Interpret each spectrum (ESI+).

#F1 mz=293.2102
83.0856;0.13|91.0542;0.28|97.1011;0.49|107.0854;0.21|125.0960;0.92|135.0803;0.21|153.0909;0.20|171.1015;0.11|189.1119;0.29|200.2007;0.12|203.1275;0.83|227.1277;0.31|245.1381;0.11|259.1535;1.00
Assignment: Ion formula C18H29O3+; adduct and structure open. It comes off at 3.2 min.

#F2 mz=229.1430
67.0546;0.19 C5H7+|81.0700;0.23 C6H9+|91.0542;0.13 C7H7+|105.0699;0.15 C8H9+|109.1012;0.23 C8H13+|119.0855;0.17 C9H11+|121.1011;0.13 C9H13+|123.1167;0.18 C9H15+|147.1168;0.90 C11H15+ (loss of CH6O4)|148.1201;0.12|157.1012;0.16 C12H13+ (loss of H8O4)|165.1274;0.42 C11H17O+ (loss of CH2O2 + H2O)|175.1118;0.21 C12H15O+ (loss of 3 H2O)|229.1434;1.00 C12H21O4+ (precursor)
Assignment: Tentatively the lipid FA 12:2;O2 (C12H20O4, [M+H]+). It comes off at 3.5 min.

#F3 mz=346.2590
81.0700;0.15 C6H9+|95.0855;0.15 C7H11+|130.1226;0.61 C7H16NO+|137.0597;0.58 C8H9O2+|163.0755;0.12 C10H11O2+|166.1226;0.25 C10H16NO+|184.1332;1.00 C10H18NO2+|202.1437;0.62 C10H20NO3+|273.1665;0.85|274.1699;0.18|293.2096;0.18 C18H29O3+ (loss of 2 H2O + NH3)|310.2362;0.14 C18H32NO3+ (loss of 2 H2O)|328.2477;0.65 C18H34NO4+ (loss of H2O)|329.2514;0.18
Assignment: Ion formula probably C18H36NO5+. It comes off at 2.9 min.

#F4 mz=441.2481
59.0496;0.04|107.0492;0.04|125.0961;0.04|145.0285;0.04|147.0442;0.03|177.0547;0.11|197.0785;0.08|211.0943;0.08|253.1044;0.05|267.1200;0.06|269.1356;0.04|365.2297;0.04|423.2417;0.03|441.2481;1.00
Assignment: By mass alone: 59.0496 C3H7O+. Formula: undetermined. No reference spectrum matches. It comes off at 3.8 min.

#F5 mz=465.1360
86.0965;0.08|107.0491;1.00 C7H7O+|108.0524;0.08|135.0415;0.19 C6H8NaO2+|179.0314;0.81 C7H8NaO4+|180.0348;0.06|185.0419;0.15 C6H10NaO5+|197.0419;0.12 C7H10NaO5+|285.0728;0.05 C14H14NaO5+|309.0936;0.10 C13H18NaO7+|403.1359;0.04 C19H24NaO8+ (loss of CH2O3)|447.1259;0.39 C20H24NaO10+ (loss of H2O)|448.1292;0.11|465.1350;0.65 C20H26NaO11+ (precursor)
Assignment: Ion formula probably C20H26NaO11+. It comes off at 2.2 min.

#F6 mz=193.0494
81.0700;0.09|93.0698;0.09 C7H9+ (loss of C3O4)|103.0541;0.07 C8H7+ (loss of C2H2O4)|121.0647;0.51 C8H9O+ (loss of C2O3)|131.0491;0.07 C9H7O+ (loss of CH2O3)|135.0439;0.14 C8H7O2+ (loss of C2H2O2)|147.0440;0.92 C9H7O2+ (loss of CH2O2)|148.0471;0.10|149.0597;1.00 C9H9O2+ (loss of CO2)|150.0630;0.12|161.0597;0.07|165.0546;0.10 C9H9O3+ (loss of CO)|175.0389;0.52 C10H7O3+ (loss of H2O)|193.0494;0.40 C10H9O4+ (precursor)
Assignment: Ion formula probably C10H9O4+. This spectrum alone may not be enough to confirm it. It comes off at 2.4 min.

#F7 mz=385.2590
67.0546;0.49 C5H7+|81.0700;0.57 C6H9+|93.0699;0.47 C7H9+|95.0856;0.56 C7H11+|107.0856;0.49 C8H11+|109.1012;0.56 C8H13+|111.0804;0.44 C7H11O+|121.1013;0.42 C9H13+|125.0961;0.43 C8H13O+|133.1011;0.50 C10H13+|149.0962;0.46 C10H13O+|275.2001;1.00 C18H27O2+|293.2100;0.48 C18H29O3+ (loss of C3H8O3)|367.2481;0.44 C21H35O5+ (loss of H2O)
Assignment: Tentatively the lipid MG 18:3;O2 (C21H36O6, [M+H]+). It comes off at 3.4 min.

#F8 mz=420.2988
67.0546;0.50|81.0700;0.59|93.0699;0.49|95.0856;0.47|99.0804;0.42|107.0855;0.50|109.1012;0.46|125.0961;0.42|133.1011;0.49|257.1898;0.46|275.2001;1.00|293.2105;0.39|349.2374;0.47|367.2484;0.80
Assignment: By mass alone: 133.1011 C10H13+, 109.1012 C8H13+, 107.0855 C8H11+, 95.0856 C7H11+, 93.0699 C7H9+, 81.0700 C6H9+, 67.0546 C5H7+. Formula: undetermined. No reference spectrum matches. It comes off at 3.5 min.

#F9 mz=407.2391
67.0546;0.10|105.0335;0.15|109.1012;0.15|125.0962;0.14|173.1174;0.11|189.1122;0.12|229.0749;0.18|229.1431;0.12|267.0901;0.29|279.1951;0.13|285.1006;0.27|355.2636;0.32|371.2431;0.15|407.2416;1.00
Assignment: By mass alone: 109.1012 C8H13+, 67.0546 C5H7+. Formula: undetermined. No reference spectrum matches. It comes off at 4.1 min.

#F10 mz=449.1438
86.0965;0.04|123.0440;1.00 C7H7O2+|124.0473;0.08|147.0440;0.16 C9H7O2+|149.0597;0.16 C9H9O2+|165.0546;0.05 C9H9O3+|175.0389;0.04|177.0546;0.03|193.0494;0.23 C10H9O4+|272.1501;0.06|287.0544;0.22 C15H11O6+|288.0583;0.04
Assignment: Likely formula C22H24O10 ([M+H]+, ion C22H25O10+). It comes off at 2.6 min.

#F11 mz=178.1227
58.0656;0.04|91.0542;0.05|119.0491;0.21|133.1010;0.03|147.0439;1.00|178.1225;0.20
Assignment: Likely formula C11H16NO ([M]+, ion C11H16NO+). Some main peaks are unassigned, so the spectrum may be mixed. It comes off at 3.4 min.

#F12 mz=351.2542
67.0546;0.65 C5H7+|81.0701;0.67 C6H9+|93.0700;0.71 C7H9+|95.0856;0.82 C7H11+|107.0856;0.66 C8H11+|109.1012;0.46 C8H13+|119.0856;0.44 C9H11+|121.1012;0.65 C9H13+|133.1012;0.56 C10H13+|135.1169;0.60 C10H15+|147.1169;0.62 C11H15+|259.2055;1.00 C18H27O+ (loss of C3H8O3)|277.2157;0.49 C18H29O2+ (loss of C3H6O2)|351.2539;0.75 C21H35O4+ (precursor)
Assignment: Tentatively the lipid MG 18:4 (C21H34O4, [M+H]+). It comes off at 3.9 min.

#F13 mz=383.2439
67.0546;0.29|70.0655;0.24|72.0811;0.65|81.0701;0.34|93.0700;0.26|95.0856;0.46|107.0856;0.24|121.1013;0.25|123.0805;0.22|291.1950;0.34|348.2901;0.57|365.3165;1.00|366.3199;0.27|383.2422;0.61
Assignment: By mass alone: 121.1013 C9H13+, 107.0856 C8H11+, 95.0856 C7H11+, 93.0700 C7H9+, 81.0701 C6H9+, 72.0811 C4H10N+, 70.0655 C4H8N+, 67.0546 C5H7+. Often a marker: 70.0655 (proline immonium); isomers are possible. Formula: undetermined. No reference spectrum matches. It comes off at 4.0 min.

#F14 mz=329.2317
81.0336;0.35 C5H5O+|81.0700;0.29 C6H9+|83.0856;0.45 C6H11+|95.0491;0.32 C6H7O+|95.0855;0.28 C7H11+|97.1011;0.42 C7H13+|107.0854;0.29 C8H11+|125.0960;0.43 C8H13O+|163.1116;0.40 C11H15O+|193.1221;0.55|211.1327;0.65 C12H19O3+|275.2000;0.26 C18H27O2+ (loss of 3 H2O)|277.2154;0.44|293.2103;1.00 C18H29O3+ (loss of 2 H2O)
Assignment: Likely formula C18H32O5 ([M+H]+, ion C18H33O5+). It comes off at 4.0 min.

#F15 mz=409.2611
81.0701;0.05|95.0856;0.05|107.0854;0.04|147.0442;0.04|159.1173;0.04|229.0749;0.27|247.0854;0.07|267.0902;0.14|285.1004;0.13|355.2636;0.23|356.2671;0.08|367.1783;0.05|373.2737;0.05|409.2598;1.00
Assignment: By mass alone: 159.1173 C12H15+, 107.0854 C8H11+, 95.0856 C7H11+, 81.0701 C6H9+. Formula: undetermined. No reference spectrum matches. It comes off at 4.1 min.

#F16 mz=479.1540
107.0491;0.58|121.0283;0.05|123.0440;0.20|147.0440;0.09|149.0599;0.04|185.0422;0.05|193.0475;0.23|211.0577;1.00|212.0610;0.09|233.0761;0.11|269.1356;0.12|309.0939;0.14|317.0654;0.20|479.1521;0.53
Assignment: Ion formula probably C23H27O11+. A better scan would help confirm this. It comes off at 2.7 min.

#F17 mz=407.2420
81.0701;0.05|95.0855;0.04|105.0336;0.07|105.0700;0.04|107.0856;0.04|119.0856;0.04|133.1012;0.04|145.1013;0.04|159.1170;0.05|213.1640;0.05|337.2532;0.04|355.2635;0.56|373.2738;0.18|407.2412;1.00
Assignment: By mass alone: 159.1170 C12H15+, 145.1013 C11H13+, 133.1012 C10H13+, 119.0856 C9H11+, 107.0856 C8H11+, 105.0700 C8H9+, 95.0855 C7H11+, 81.0701 C6H9+. Formula: undetermined. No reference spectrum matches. It comes off at 3.9 min.

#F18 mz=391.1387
57.0704;0.10 C4H9+|71.0859;0.16 C5H11+|86.0964;0.09|107.0491;0.12 C7H7O+|137.0596;0.58 C8H9O2+|149.0233;1.00 C8H5O3+|149.0596;0.09 C9H9O2+|161.0597;0.15 C10H9O2+|167.0338;0.11 C8H7O4+|253.0856;0.20 C16H13O3+|260.1510;0.11|273.1116;0.14 C16H17O4+|285.1114;0.12 C17H17O4+|311.0912;0.11 C18H15O5+ (loss of C2H8O3)
Assignment: Likely formula C20H22O8 ([M+H]+, ion C20H23O8+). It comes off at 2.6 min.
Possible structures for C20H22O8 [M+H]+ (probability): COc1cc(C2Oc3c(OC)cc(C(=O)C(O)CO)cc3C2CO)ccc1O 0.13 | other 0.87

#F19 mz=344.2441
67.0546;0.31 C5H7+|69.0702;0.34 C5H9+|79.0544;0.27 C6H7+|81.0337;0.26 C5H5O+|81.0701;0.54 C6H9+|93.0699;0.35 C7H9+|95.0856;0.41 C7H11+|97.0648;0.55 C6H9O+|107.0855;0.29 C8H11+|109.0648;0.27 C7H9O+|121.1011;0.31 C9H13+|125.0961;0.25 C8H13O+|130.1227;1.00|291.1950;0.43 C18H27O3+ (loss of 2 H2O + NH3)
Assignment: Ion formula probably C18H34NO5+. It comes off at 4.0 min.

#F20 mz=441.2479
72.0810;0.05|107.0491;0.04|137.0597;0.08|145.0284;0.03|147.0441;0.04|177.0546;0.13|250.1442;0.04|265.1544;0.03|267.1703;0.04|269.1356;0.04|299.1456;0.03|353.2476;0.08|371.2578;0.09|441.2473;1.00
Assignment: By mass alone: 72.0810 C4H10N+. Formula: undetermined. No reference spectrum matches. It comes off at 3.3 min.

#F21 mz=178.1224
58.0656;0.19 C3H8N+|67.0546;0.09 C5H7+|81.0701;0.15 C6H9+ (loss of C5H7NO)|91.0543;0.20 C7H7+ (loss of C4H9NO)|93.0699;0.13 C7H9+ (loss of C4H7NO)|95.0855;0.11 C7H11+ (loss of C4H5NO)|105.0699;0.09 C8H9+ (loss of C3H7NO)|117.0335;0.12|119.0492;0.48 C8H7O+ (loss of C3H9N)|133.1011;0.12 C10H13+ (loss of CH3NO)|145.0284;0.44|147.0441;0.17|159.1169;0.11|178.1224;1.00 C11H16NO+ (precursor)
Assignment: Likely formula C11H15NO ([M+H]+, ion C11H16NO+). A better scan would help confirm this. It comes off at 3.8 min.

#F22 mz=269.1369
81.0700;0.08 C6H9+|93.0701;0.09 C7H9+|107.0491;1.00 C7H7O+|107.0856;0.09 C8H11+|108.0524;0.08|121.1013;0.12 C9H13+|131.0855;0.12 C10H11+|145.0286;0.08|149.0962;0.18 C10H13O+|167.1068;0.15 C10H15O2+|177.0548;0.25|177.0907;0.09 C11H13O2+ (loss of CH9NaO3)|251.1256;0.17 C12H20NaO4+ (loss of H2O)|269.1359;0.86 C12H22NaO5+ (precursor)
Assignment: Ion formula probably C12H22NaO5+. This ion alone may not settle the call. It comes off at 2.4 min.

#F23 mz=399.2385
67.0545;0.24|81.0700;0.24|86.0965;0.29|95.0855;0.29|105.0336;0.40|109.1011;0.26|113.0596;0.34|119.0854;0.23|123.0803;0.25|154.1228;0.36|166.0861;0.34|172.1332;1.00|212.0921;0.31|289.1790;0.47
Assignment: By mass alone: 119.0854 C9H11+, 109.1011 C8H13+, 95.0855 C7H11+, 86.0965 C5H12N+, 81.0700 C6H9+, 67.0545 C5H7+. Often a marker: 86.0965 (leucine or isoleucine immonium); isomers are possible. Candidate ion formulas, none certain: C22H31N4O3+ 0.28. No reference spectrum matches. It comes off at 3.1 min.

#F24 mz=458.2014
97.0284;0.04|163.0389;1.00 C9H7O3+|164.0423;0.10|325.0913;0.14 C15H17O8+
Assignment: Likely O=C(C=Cc1ccc(O)c(O)c1)OCC1OC(OC2CCCCC2O)C(O)C(O)C1O or a close isomer (C21H28O10, [M+NH4]+). It comes off at 2.6 min.
Possible structures for C21H28O10 [M+NH4]+ (probability): O=C(C=Cc1ccc(O)c(O)c1)OC1C(O)C(CO)OC(OC2CCCCC2O)C1O 0.30 | Grandidentoside, O=C(C=Cc1ccc(O)c(O)c1)OC1C(OC2CCCCC2O)OC(CO)C(O)C1O 0.19 | O=C(C=Cc1ccc(O)c(O)c1)OCC1OC(OC2CCCCC2O)C(O)C(O)C1O 0.08 | other 0.43

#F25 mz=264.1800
67.0545;0.42 C5H7+|83.0856;0.14 C6H11+|97.1011;0.33 C7H13+|107.0855;0.09 C8H11+|109.1011;1.00 C8H13+|125.0960;0.43 C8H13O+|147.0440;0.13|155.1065;0.26 C9H15O2+|173.1172;0.56 C9H17O3+ (loss of C3H9NO2)|189.1120;0.34 C9H17O4+ (loss of C3H9NO)|227.1277;0.35|229.1434;0.94 C12H21O4+ (loss of H2O + NH3)|230.1466;0.14|245.1380;0.21
Assignment: Tentatively the lipid MG 9:1;O (C12H22O5, [M+NH4]+). It comes off at 2.7 min.

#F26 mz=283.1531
81.0700;0.11 C6H9+|93.0699;0.18 C7H9+|95.0855;0.26 C7H11+|107.0855;0.19 C8H11+|121.0284;0.63 C7H5O2+|121.1011;0.14 C9H13+|135.1167;0.57 C10H15+|145.1011;0.29 C11H13+|163.1117;0.90 C11H15O+|164.1150;0.11|181.1222;0.18 C11H17O2+|227.1278;1.00 C12H19O4+ (loss of C3H4O)|228.1310;0.15|283.1530;0.33 C15H23O5+ (precursor)
Assignment: Likely formula C15H22O5 ([M+H]+, ion C15H23O5+). A better scan would help confirm this. It comes off at 3.1 min.

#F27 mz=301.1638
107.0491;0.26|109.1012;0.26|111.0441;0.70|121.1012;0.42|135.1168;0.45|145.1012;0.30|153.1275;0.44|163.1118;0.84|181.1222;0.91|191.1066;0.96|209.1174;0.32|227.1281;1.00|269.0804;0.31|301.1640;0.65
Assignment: Neutral losses: C6H12O6 to 121.1012. By mass alone: 145.1012 C11H13+, 135.1168 C10H15+, 121.1012 C9H13+, 109.1012 C8H13+. Formula: undetermined. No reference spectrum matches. It comes off at 2.8 min.

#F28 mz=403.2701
67.0546;0.59 C5H7+|81.0337;0.62 C5H5O+|81.0700;0.43 C6H9+|83.0857;0.64 C6H11+|95.0492;0.43 C6H7O+|109.1012;0.82 C8H13+|167.0703;0.73 C9H11O3+|173.1175;0.47 C9H17O3+|193.1222;0.90 C12H17O2+|211.1328;0.63 C12H19O3+|229.1434;0.75 C12H21O4+|293.2105;1.00 C18H29O3+|351.2531;0.46|385.2589;0.51 C21H37O6+ (loss of H2O)
Assignment: Likely formula C21H38O7 ([M+H]+, ion C21H39O7+). It comes off at 3.8 min.

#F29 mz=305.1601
60.0448;0.04|70.0654;1.00 C4H8N+|86.0965;0.04|107.0855;0.06 C8H11+|112.0869;0.55 C5H10N3+|121.1009;0.04 C9H13+|125.0962;0.04 C8H13O+|132.0654;0.05 C5H10NO3+|149.0961;0.09 C10H13O+|167.1069;0.04 C10H15O2+|177.0911;0.05 C11H13O2+|269.1375;0.04|287.1486;0.04 C15H19N4O2+ (loss of H2O)|305.1596;0.13 C15H21N4O3+ (precursor)
Assignment: Ion formula probably C15H21N4O3+. It comes off at 2.3 min.
Possible structures for C15H20N4O3 [M+H]+ (probability): COc1cc(C=CC(=O)NC2CCCN2C(=N)N)ccc1O (in silico) 0.13 | other 0.87

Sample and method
Species: Mus musculus
Mass spectrometer: Q Exactive
Preparation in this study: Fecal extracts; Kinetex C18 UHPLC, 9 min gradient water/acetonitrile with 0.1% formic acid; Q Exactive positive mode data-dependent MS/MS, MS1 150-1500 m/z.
This injection: method: C18 UHPLC, Q Exactive, positive mode; strain: C57BL/6N; material: feces
Project: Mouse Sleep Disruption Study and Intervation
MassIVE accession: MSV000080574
